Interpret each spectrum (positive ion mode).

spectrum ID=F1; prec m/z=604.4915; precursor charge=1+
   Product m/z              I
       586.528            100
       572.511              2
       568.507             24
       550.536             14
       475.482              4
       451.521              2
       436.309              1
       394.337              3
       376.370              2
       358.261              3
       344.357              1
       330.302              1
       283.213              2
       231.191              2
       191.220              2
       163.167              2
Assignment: Composition C37H66NO5+; not identified further. A better scan would help confirm this. Some main peaks are unassigned, so the spectrum may be mixed. tR 1211 s.

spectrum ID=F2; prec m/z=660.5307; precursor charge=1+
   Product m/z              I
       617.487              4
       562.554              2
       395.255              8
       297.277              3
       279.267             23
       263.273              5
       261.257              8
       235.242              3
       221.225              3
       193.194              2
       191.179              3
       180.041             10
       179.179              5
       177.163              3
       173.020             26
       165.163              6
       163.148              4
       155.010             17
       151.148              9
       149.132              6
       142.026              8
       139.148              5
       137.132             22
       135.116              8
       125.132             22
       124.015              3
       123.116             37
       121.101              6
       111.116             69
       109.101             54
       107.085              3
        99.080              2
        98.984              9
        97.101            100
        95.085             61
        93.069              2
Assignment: Best ion formula, uncertain: C37H75NO6P+. Class: Glycerophospholipids. Confidence 0.87. tR 1216 s.
Peaks:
  395.255: C19H40O6P+
  279.267: C19H35O+
  263.273: C19H35+
  261.257: C19H33+
  180.041: C5H11NO4P+
  179.179: C13H23+
  173.020: C3H10O6P+
  165.163: C12H21+
  163.148: C12H19+
  155.010: C3H8O5P+
  151.148: C11H19+
  149.132: C11H17+
  142.026: C2H9NO4P+
  139.148: C10H19+
  137.132: C10H17+
  135.116: C10H15+
  125.132: C9H17+
  123.116: C9H15+
  121.101: C9H13+
  111.116: C8H15+
  109.101: C8H13+
  98.984: H4O4P+
  97.101: C7H13+
  95.085: C7H11+

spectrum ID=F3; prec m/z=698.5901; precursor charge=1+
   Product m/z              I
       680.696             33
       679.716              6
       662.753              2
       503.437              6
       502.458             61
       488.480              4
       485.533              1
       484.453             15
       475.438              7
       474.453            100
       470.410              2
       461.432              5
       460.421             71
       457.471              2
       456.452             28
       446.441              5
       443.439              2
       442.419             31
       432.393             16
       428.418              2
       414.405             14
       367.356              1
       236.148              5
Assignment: Composition C41H80NO7+; not identified further. A better scan would help confirm this. tR 1219 s.

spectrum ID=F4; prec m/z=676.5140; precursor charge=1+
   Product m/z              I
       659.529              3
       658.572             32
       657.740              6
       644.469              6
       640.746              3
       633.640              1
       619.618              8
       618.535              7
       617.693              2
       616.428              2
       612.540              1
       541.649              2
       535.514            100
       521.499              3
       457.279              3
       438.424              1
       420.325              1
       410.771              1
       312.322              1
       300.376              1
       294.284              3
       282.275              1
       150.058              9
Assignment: Reads as inorganic or metal-containing ion. A better scan would help confirm this. Confidence 0.78. tR 1220 s.

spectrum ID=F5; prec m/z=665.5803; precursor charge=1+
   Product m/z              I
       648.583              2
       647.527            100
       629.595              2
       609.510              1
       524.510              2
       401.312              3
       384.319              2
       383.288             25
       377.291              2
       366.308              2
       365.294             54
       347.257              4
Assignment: Composition C40H77N2O5+; not identified further. A better scan would help confirm this. Some main peaks are unassigned, so the spectrum may be mixed. tR 1226 s.

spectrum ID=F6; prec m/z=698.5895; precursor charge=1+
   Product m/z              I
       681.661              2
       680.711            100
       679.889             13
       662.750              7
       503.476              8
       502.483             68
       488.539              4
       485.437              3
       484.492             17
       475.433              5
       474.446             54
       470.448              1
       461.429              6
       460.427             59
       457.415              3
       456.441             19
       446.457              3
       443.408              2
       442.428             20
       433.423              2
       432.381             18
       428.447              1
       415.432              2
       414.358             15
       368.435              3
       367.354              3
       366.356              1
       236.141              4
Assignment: Composition C41H80NO7+; not identified further. A better scan would help confirm this. tR 1228 s.

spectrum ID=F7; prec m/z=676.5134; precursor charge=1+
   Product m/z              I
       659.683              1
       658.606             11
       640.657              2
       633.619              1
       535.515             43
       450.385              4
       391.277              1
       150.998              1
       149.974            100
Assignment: Reads as inorganic or metal-containing ion. Confidence 0.65. tR 1229 s.

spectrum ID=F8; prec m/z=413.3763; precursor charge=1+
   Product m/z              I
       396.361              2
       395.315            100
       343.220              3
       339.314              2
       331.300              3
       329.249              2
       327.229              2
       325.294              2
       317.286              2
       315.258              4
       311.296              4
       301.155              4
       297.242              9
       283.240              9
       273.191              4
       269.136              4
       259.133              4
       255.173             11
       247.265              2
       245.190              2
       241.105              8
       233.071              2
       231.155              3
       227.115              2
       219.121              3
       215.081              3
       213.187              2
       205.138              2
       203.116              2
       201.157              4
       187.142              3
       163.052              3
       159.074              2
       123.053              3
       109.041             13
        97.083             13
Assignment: Best ion formula, uncertain: C29H49O+. Some main peaks are unassigned, so the spectrum may be mixed. tR 1231 s.

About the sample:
Source given for the study: soil microbial community
Mass spectrometer: LTQ Orbitrap Velos Pro
Study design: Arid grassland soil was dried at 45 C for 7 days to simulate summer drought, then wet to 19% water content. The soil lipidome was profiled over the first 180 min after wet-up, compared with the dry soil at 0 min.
This injection: time: 90 min after wet-up; treatment: rewetting with water to 19% gravimetric water; method: LC-MS/MS positive mode, reversed-phase lipidomics; material: arid grassland soil
Title: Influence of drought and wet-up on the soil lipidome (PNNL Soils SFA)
Tags: soil lipidomics, drought, wet-up
